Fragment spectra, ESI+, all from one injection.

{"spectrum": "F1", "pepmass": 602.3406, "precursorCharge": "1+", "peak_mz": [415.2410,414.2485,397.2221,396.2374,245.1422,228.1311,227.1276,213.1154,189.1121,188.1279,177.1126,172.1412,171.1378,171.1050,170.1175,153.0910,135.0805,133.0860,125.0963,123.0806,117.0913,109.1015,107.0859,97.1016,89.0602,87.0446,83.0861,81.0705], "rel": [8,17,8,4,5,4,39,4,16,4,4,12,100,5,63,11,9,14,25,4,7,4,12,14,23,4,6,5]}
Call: Low-mass fragments fit 135.0805 C9H11O+, 117.0913 C6H13O2+, 107.0859 C8H11+, 97.1016 C7H13+, 89.0602 C4H9O2+, 83.0861 C6H11+. Commonly read as 89.0602 (polyethylene glycol unit), though other structures fit. Observed at 276 s.

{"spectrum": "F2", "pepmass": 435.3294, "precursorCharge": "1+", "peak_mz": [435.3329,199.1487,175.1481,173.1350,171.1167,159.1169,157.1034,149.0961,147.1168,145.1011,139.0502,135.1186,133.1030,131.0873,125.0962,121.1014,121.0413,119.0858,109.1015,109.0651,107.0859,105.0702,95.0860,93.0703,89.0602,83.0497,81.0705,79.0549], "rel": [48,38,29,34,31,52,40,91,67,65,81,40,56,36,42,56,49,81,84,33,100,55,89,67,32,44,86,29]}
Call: Low-mass fragments fit 171.1167 C13H15+, 159.1169 C12H15+, 147.1168 C11H15+, 145.1011 C11H13+, 139.0502 C6H7N2O2+, 121.1014 C9H13+, 119.0858 C9H11+, 109.1015 C8H13+, 109.0651 C7H9O+, 107.0859 C8H11+, 105.0702 C8H9+, 95.0860 C7H11+, 93.0703 C7H9+, 89.0602 C4H9O2+, 83.0497 C5H7O+, 81.0705 C6H9+, 79.0549 C6H7+. Commonly read as 89.0602 (polyethylene glycol unit), though other structures fit. Observed at 284 s.

{"spectrum": "F3", "pepmass": 564.3360, "precursorCharge": "1+", "peak_mz": [529.2998,511.2902,401.2171,387.2417,387.2028,373.2220,369.2281,359.2061,355.2120,341.1956,245.1379,231.1221,227.1276,213.1116,199.0963,189.1120,175.0966,171.1016,143.0703,129.0910,125.0962,111.0807,107.0858,97.1016,95.0859,89.0602,87.0446,83.0861], "rel": [33,31,19,20,22,23,27,33,19,30,54,17,100,41,22,81,39,16,34,16,87,29,24,49,17,29,20,40], "annotation": ["C27H45O10+ (H2O + NH3 lost)","C27H43O9+ (2 H2O + NH3 lost)","C20H33O8+","","C19H31O8+","C19H33O7+","C20H33O6+","C18H31O7+","C19H31O6+","C18H29O6+","C12H21O5+","C11H19O5+","C12H19O4+","C11H17O4+","C10H15O4+","C9H17O4+","C8H15O4+","C9H15O3+","C7H11O3+","C7H13O2+","","C7H11O+","C8H11+","C7H13+","C7H11+","C4H9O2+","C4H7O2+","C6H11+"]}
Call: Tentative composition C27H50NO11+. Observed at 269 s.

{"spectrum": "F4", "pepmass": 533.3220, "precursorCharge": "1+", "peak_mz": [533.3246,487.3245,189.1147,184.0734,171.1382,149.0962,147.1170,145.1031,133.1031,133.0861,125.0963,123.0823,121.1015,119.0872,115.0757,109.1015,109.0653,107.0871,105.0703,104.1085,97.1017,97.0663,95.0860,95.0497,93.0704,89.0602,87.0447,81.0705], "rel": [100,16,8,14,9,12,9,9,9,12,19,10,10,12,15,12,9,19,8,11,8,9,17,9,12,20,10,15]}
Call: Low-mass fragments fit 171.1382 C10H19O2+, 147.1170 C11H15+, 121.1015 C9H13+, 115.0757 C6H11O2+, 109.1015 C8H13+, 109.0653 C7H9O+, 105.0703 C8H9+, 97.1017 C7H13+, 95.0860 C7H11+, 95.0497 C6H7O+, 93.0704 C7H9+, 89.0602 C4H9O2+, 87.0447 C4H7O2+, 81.0705 C6H9+. Commonly read as 89.0602 (polyethylene glycol unit), though other structures fit. Observed at 281 s.

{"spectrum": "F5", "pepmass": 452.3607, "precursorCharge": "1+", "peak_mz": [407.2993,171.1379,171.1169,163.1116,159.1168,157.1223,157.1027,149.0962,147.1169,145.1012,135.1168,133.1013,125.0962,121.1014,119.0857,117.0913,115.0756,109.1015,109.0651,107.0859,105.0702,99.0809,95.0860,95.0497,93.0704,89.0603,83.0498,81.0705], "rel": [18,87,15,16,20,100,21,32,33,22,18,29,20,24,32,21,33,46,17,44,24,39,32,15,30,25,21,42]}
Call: Low-mass fragments fit 171.1169 C13H15+, 159.1168 C12H15+, 149.0962 C10H13O+, 147.1169 C11H15+, 145.1012 C11H13+, 135.1168 C10H15+, 121.1014 C9H13+, 119.0857 C9H11+, 117.0913 C6H13O2+, 115.0756 C6H11O2+, 109.1015 C8H13+, 109.0651 C7H9O+, 107.0859 C8H11+, 105.0702 C8H9+, 99.0809 C6H11O+, 95.0860 C7H11+, 95.0497 C6H7O+, 93.0704 C7H9+, 89.0603 C4H9O2+, 83.0498 C5H7O+, 81.0705 C6H9+. Commonly read as 89.0603 (polyethylene glycol unit), though other structures fit. Observed at 274 s.

{"spectrum": "F6", "pepmass": 443.2646, "precursorCharge": "1+", "peak_mz": [443.2625,340.3206,321.2968,229.1467,211.1324,171.1380,147.1168,147.0652,133.1012,129.0548,125.0964,121.1015,119.0860,111.0445,109.1016,109.0651,107.0859,105.0703,101.0602,99.0444,95.0860,93.0703,89.0602,87.0446,85.0653,83.0861,83.0497,81.0705], "rel": [100,28,18,28,26,61,14,46,27,74,22,21,15,85,27,17,30,15,54,28,34,25,30,15,15,56,25,33], "annotation": ["C23H39O8+ precursor","","","","C12H19O3+","C10H19O2+","C11H15+","C6H11O4+","","C6H9O3+","","C9H13+","C9H11+","C6H7O2+","C8H13+","C7H9O+","C8H11+","C8H9+","C5H9O2+","C5H7O2+","C7H11+","C7H9+","C4H9O2+","C4H7O2+","C5H9O+","C6H11+","C5H7O+","C6H9+"]}
Call: Tentative composition C23H39O8+. This scan alone may not settle the call. Confidence 0.87. Observed at 279 s.

{"spectrum": "F7", "pepmass": 588.3388, "precursorCharge": "1+", "peak_mz": [555.2778,400.2330,383.2150,245.1423,227.1275,213.1153,189.1121,175.0987,174.1149,170.1174,157.0880,156.1018,153.0910,139.0753,135.0804,133.0861,125.0961,123.0806,111.0808,107.0859,97.1016,95.0859,93.0703,89.0602,87.0447,83.0861,81.0705,79.0556], "rel": [14,41,17,15,94,34,37,16,20,100,13,38,24,37,19,22,54,25,24,32,32,16,17,48,16,27,17,14], "annotation": ["","C20H34NO7+","","C15H19NO2+•","C12H19O4+","C14H15NO+•","C9H17O4+","C11H13NO+•","","C9H16NO2+","C11H11N+•","C8H14NO2+","C9H13O2+","C8H11O2+","C9H11O+","","","","C7H11O+","C8H11+","C7H13+","C7H11+","C7H9+","C4H9O2+","C4H7O2+","C6H11+","C6H9+",""]}
Call: Tentative composition C29H50NO11+. Confidence 0.59. Observed at 267 s.

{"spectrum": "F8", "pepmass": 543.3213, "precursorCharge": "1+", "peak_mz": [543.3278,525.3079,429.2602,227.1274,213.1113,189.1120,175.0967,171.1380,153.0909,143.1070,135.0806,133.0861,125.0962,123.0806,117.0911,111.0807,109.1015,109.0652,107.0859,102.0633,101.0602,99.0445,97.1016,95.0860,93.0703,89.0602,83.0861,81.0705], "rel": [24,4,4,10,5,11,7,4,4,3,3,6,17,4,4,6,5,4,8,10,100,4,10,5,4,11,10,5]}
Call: Candidate ion formulas, none certain: C27H48N2O7P+ (score 0.08, explains 91%). Low-mass fragments fit 111.0807 C7H11O+, 107.0859 C8H11+, 101.0602 C5H9O2+, 97.1016 C7H13+, 89.0602 C4H9O2+, 83.0861 C6H11+, 81.0705 C6H9+. Observed at 280 s.

{"spectrum": "F9", "pepmass": 657.4789, "precursorCharge": "1+", "peak_mz": [447.3468,233.1743,227.1273,189.1121,176.1362,175.1328,157.1222,133.0860,125.0961,118.0945,117.0912,115.0756,107.0858,101.0965,99.0809,97.1014,97.0653,89.0602,87.0445,81.0704], "rel": [5,9,7,3,3,32,4,3,4,7,100,22,2,5,7,2,4,5,4,4], "annotation": ["","C12H25O4+","C12H19O4+","","","C9H19O3+","C9H17O2+","","","","C6H13O2+","C6H11O2+","","C6H13O+","C6H11O+","","C6H9O+","C4H9O2+ from *COC(C)CO","",""]}
Call: [M+H]+ of C33H68O12, probably PPG (11), CC(O)COC(C)COC(C)COC(C)COC(C)COC(C)COC(C)COC(C)COC(C)COC(C)COC(C)CO. Class: Organooxygen compounds. This scan alone may not settle the call. Confidence 0.78. Observed at 288 s.
Possible structures for C33H68O12 [M+H]+ (probability): PPG (11), CC(O)COC(C)COC(C)COC(C)COC(C)COC(C)COC(C)COC(C)COC(C)COC(C)COC(C)CO: 78%; not listed: 22%

{"spectrum": "F10", "pepmass": 393.3095, "precursorCharge": "1+", "peak_mz": [393.3086,353.1364,336.3067,335.3030,313.2353,291.2480,290.2453,269.2660,268.2631,150.0269,149.0961,149.0235,147.1168,136.0525,133.1012,126.0527,125.0963,123.0808,121.1014,119.0856,109.1016,107.0859,105.0702,99.0446,95.0860,93.0703,89.0603,81.0705], "rel": [100,19,13,54,6,10,38,7,24,6,5,10,6,10,6,52,12,6,8,6,8,10,6,7,9,8,6,11], "annotation": ["C21H42N2NaO3+ precursor","","","C19H40N2NaO+ (C2H2O2 lost)","","","C17H33NNaO+","","C17H34NO+","","C10H13O+","","C11H15+","C8H8O2+•","","C4H9NNaO2+","","","C9H13+","C9H11+","C8H13+","C8H11+","C8H9+","C5H7O2+","C7H11+","C7H9+","","C6H9+"]}
Call: [M+Na]+ of C21H42N2O3; a weak lead is Myristamidopropyl betaine, CCCCCCCCCCCCCC(=O)NCCC[N+](C)(C)CC(=O)[O-] or something close to it. This scan alone may not settle the call. Confidence 0.58. Observed at 291 s.
Possible structures for C21H42N2O3 [M+Na]+ (probability): Myristamidopropyl betaine, CCCCCCCCCCCCCC(=O)NCCC[N+](C)(C)CC(=O)[O-]: 58%; not listed: 42%

{"spectrum": "F11", "pepmass": 669.3440, "precursorCharge": "1+", "peak_mz": [669.3505,481.2399,437.2284,227.1308,211.0942,189.1145,184.0735,177.1144,149.0981,135.0806,133.1028,133.0860,125.0962,123.0807,121.1029,119.0872,109.1016,109.0663,107.0858,103.0758,101.0601,97.1015,95.0870,93.0702,89.0602,87.0446,83.0860,81.0712], "rel": [100,6,5,12,6,6,7,4,5,4,5,14,11,4,4,4,7,4,8,5,4,5,7,5,25,10,4,7], "annotation": ["C32H54NaO13+ precursor","C23H38NaO9+","","","C9H16NaO4+","","C9H12O4+•","","","C9H11O+","","","","","","","C8H13+","","C8H11+","C5H11O2+","C5H9O2+","C7H13+","","C7H9+","C4H9O2+","C4H7O2+","C6H11+",""]}
Call: Likely formula C32H54O13 ([M+Na]+, ion C32H54NaO13+). Another ion of the same compound would help confirm this. Confidence 0.88. Observed at 285 s.

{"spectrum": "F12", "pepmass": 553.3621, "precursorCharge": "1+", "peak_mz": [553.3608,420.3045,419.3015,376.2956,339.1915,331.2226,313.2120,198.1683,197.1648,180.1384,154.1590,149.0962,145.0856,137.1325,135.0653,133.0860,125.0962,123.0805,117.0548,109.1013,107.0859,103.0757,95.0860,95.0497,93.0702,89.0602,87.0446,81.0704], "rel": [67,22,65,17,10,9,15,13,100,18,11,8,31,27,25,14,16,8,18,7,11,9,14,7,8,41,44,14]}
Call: Candidate ion formulas, none certain: C26H54N2O8P+ (score 0.28, explains 93%). Low-mass fragments fit 154.1590 C10H20N+, 149.0962 C10H13O+, 137.1325 C10H17+, 117.0548 C5H9O3+, 109.1013 C8H13+, 107.0859 C8H11+, 103.0757 C5H11O2+, 95.0860 C7H11+, 95.0497 C6H7O+, 93.0702 C7H9+, 89.0602 C4H9O2+, 87.0446 C4H7O2+, 81.0704 C6H9+. Commonly read as 89.0602 (polyethylene glycol unit), though other structures fit. Observed at 268 s.

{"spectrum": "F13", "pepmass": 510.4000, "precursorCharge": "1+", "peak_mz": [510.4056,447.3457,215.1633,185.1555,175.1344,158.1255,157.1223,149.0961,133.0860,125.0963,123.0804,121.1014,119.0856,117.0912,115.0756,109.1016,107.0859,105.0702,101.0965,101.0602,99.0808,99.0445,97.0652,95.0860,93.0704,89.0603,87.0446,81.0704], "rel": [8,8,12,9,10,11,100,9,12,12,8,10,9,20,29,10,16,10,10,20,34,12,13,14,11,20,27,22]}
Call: Candidate ion formulas, none certain: C26H56NO8+ (score 0.65, explains 89%). If right, neutral C26H52O8, [M+NH4]+. Assuming C26H56NO8+: fragments: 157.1223 C9H17O2+, 149.0961 C10H13O+, 121.1014 C9H13+, 119.0856 C9H11+, 117.0912 C6H13O2+, 115.0756 C6H11O2+, 109.1016 C8H13+, 107.0859 C8H11+, 105.0702 C8H9+, 101.0965 C6H13O+, 101.0602 C5H9O2+, 99.0808 C6H11O+, 99.0445 C5H7O2+, 97.0652 C6H9O+, 95.0860 C7H11+, 93.0704 C7H9+, 89.0603 C4H9O2+, 87.0446 C4H7O2+, 81.0704 C6H9+. Observed at 292 s.

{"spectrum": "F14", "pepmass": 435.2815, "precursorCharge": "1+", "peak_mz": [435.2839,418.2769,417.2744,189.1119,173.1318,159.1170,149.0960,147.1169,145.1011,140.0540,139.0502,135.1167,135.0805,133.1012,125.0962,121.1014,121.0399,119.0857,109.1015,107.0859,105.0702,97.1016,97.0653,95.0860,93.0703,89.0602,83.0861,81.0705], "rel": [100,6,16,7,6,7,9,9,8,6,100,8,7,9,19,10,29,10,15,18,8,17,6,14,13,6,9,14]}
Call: Low-mass fragments fit 159.1170 C12H15+, 147.1169 C11H15+, 145.1011 C11H13+, 139.0502 C6H7N2O2+, 135.1167 C10H15+, 135.0805 C9H11O+, 121.1014 C9H13+, 119.0857 C9H11+, 109.1015 C8H13+, 107.0859 C8H11+, 105.0702 C8H9+, 97.1016 C7H13+, 97.0653 C6H9O+, 95.0860 C7H11+, 93.0703 C7H9+, 89.0602 C4H9O2+, 83.0861 C6H11+, 81.0705 C6H9+. Observed at 268 s.

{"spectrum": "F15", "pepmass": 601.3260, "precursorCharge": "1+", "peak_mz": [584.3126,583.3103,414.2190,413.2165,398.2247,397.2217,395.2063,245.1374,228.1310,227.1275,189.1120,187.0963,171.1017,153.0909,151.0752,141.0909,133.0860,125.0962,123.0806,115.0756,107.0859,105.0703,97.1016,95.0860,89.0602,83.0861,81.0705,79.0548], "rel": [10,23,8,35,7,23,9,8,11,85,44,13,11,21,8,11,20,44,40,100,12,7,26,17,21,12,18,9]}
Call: Low-mass fragments fit 115.0756 C6H11O2+, 107.0859 C8H11+, 105.0703 C8H9+, 97.1016 C7H13+, 95.0860 C7H11+, 89.0602 C4H9O2+, 83.0861 C6H11+, 81.0705 C6H9+, 79.0548 C6H7+. Commonly read as 89.0602 (polyethylene glycol unit), though other structures fit. Observed at 289 s.

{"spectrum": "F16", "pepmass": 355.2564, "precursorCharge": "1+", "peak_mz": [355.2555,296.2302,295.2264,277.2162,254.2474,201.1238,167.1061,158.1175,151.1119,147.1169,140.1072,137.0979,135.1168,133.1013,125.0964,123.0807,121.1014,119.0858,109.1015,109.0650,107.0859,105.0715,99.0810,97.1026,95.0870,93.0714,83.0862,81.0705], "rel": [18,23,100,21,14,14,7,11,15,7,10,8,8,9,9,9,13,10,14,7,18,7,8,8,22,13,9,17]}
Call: Tentative composition C17H36N2NaO4+. Another ion of the same compound would help confirm this. Observed at 273 s.

{"spectrum": "F17", "pepmass": 431.3126, "precursorCharge": "1+", "peak_mz": [299.2768,298.2737,268.2630,255.2508,254.2476,133.0648,119.0856], "rel": [6,26,3,21,100,5,2], "annotation": ["","C18H36NO2+","","","C16H32NO+","C9H9O+",""]}
Call: Tentative composition C22H43N2O6+. The call may need more than this one scan. Confidence 0.63. Observed at 284 s.
Possible structures for C22H42N2O6 [M+H]+ (probability): N-3-hydroxy-13-methyl-hexadecanoyl glycyl-serine, CC(C)CCCCCCCCCCCC(O)CC(=O)NCC(=O)NC(CO)C(=O)O: 6%; CCCCCCCCCCCCCCC(O)CC(=O)NCC(=O)NC(CO)C(=O)O (in silico): 4%; not listed: 90%

{"spectrum": "F18", "pepmass": 634.3431, "precursorCharge": "1+", "peak_mz": [581.3090,563.3859,429.2200,415.2325,411.1992,397.2226,245.1422,228.1310,227.1276,213.1152,189.1121,171.1017,167.0703,153.0910,149.0961,139.0754,133.0860,125.0963,123.0820,111.0807,109.1016,107.0859,97.1017,93.0704,89.0603,87.0446,83.0861,81.0706], "rel": [14,9,14,34,21,14,20,13,100,16,46,10,26,12,9,33,16,46,9,10,10,15,26,10,31,15,15,11], "annotation": ["","","","C21H35O8+","","C21H33O7+","C15H19NO2+•","","C12H19O4+","C14H15NO+•","C9H17O4+","C9H15O3+","C9H11O3+","C9H13O2+","C10H13O+","C8H11O2+","","","","C7H11O+","C8H13+","C8H11+","C7H13+","C7H9+","C4H9O2+","C4H7O2+","C6H11+","C6H9+"]}
Call: Tentative composition C30H52NO13+. Confidence 0.69. Observed at 269 s.

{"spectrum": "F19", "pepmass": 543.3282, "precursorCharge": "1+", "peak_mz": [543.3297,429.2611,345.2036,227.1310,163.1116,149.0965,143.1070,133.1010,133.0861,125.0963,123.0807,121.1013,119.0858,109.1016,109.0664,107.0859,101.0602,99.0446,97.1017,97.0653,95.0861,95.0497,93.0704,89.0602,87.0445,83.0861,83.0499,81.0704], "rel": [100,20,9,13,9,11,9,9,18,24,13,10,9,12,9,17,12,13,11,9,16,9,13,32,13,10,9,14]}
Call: Candidate ion formulas, none certain: C27H47N2O9+ (score 0.50, explains 100%). Low-mass fragments fit 149.0965 C10H13O+, 143.1070 C8H15O2+, 121.1013 C9H13+, 119.0858 C9H11+, 109.1016 C8H13+, 107.0859 C8H11+, 101.0602 C5H9O2+, 99.0446 C5H7O2+, 97.1017 C7H13+, 97.0653 C6H9O+, 95.0861 C7H11+, 95.0497 C6H7O+, 93.0704 C7H9+, 89.0602 C4H9O2+, 87.0445 C4H7O2+, 83.0861 C6H11+, 83.0499 C5H7O+, 81.0704 C6H9+. Commonly read as 89.0602 (polyethylene glycol unit), though other structures fit. Observed at 270 s.

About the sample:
Organism: Homo sapiens
Mass spectrometer: Q Exactive
Study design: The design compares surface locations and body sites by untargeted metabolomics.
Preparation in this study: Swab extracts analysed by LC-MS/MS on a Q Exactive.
Area: right
Material: skin swab
Title: MS Human habitat Group 3
Tags: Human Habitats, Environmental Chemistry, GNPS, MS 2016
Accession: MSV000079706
